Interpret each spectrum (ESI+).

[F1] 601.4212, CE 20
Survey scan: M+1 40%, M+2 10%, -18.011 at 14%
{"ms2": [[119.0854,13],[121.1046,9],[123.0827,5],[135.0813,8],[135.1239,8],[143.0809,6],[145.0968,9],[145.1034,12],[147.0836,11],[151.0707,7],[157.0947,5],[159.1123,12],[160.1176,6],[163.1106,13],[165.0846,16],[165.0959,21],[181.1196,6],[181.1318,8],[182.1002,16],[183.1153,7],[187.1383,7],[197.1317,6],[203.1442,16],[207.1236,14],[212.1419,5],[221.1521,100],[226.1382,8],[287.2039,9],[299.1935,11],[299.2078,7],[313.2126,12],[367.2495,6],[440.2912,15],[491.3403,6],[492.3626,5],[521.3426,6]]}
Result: The ion is C40H57O4+. Likely class: Prenol lipids. A better scan would help confirm this. Confidence 0.96. Observed at 3.0 min.
Peak assignments: m/z 119.0854 C9H11+ | m/z 135.0813 C9H11O+ | m/z 163.1106 C11H15O+ | m/z 183.1153 C14H15+ | m/z 197.1317 C15H17+ | m/z 203.1442 C14H19O+ | m/z 221.1521 C14H21O2+ | m/z 287.2039 C19H27O2+ | m/z 313.2126 C21H29O2+ | m/z 521.3426 C37H45O2+

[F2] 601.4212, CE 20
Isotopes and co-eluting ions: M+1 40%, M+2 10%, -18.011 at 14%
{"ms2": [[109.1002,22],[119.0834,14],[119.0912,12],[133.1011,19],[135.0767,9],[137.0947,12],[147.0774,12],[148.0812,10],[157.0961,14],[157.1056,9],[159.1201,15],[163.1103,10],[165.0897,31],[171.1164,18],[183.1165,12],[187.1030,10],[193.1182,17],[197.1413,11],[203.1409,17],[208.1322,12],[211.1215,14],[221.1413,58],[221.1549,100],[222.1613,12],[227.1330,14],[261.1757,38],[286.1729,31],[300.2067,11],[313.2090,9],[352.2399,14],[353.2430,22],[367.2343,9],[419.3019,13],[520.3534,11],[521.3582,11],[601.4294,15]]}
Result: The ion is C40H57O4+. Likely class: Prenol lipids. A better scan would help confirm this. Confidence 0.93. Observed at 3.0 min.
Peak assignments: m/z 109.1002 C8H13+ | m/z 133.1011 C10H13+ | m/z 137.0947 C9H13O+ | m/z 163.1103 C11H15O+ | m/z 165.0897 C10H13O2+ | m/z 171.1164 C13H15+ | m/z 183.1165 C14H15+ | m/z 203.1409 C14H19O+ | m/z 221.1549 C14H21O2+ | m/z 521.3582 C34H49O4+ | m/z 601.4294 C40H57O4+ (precursor)

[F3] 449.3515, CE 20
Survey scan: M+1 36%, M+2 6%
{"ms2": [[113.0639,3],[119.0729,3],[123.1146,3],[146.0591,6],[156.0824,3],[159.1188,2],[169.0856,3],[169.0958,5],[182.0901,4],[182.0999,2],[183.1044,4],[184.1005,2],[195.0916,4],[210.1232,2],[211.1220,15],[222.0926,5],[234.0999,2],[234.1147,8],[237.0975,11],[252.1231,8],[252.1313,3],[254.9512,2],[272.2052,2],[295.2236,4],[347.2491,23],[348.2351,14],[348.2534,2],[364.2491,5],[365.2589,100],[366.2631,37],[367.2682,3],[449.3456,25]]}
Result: Formula candidates: C30H45N2O+, score 0.39. Observed at 3.0 min.

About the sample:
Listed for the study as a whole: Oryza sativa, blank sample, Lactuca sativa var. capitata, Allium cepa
MS platform: Waters Xevo G2 Q-Tof
Sample: tissue: shoot system; organism: Houttuynia cordata
Dataset: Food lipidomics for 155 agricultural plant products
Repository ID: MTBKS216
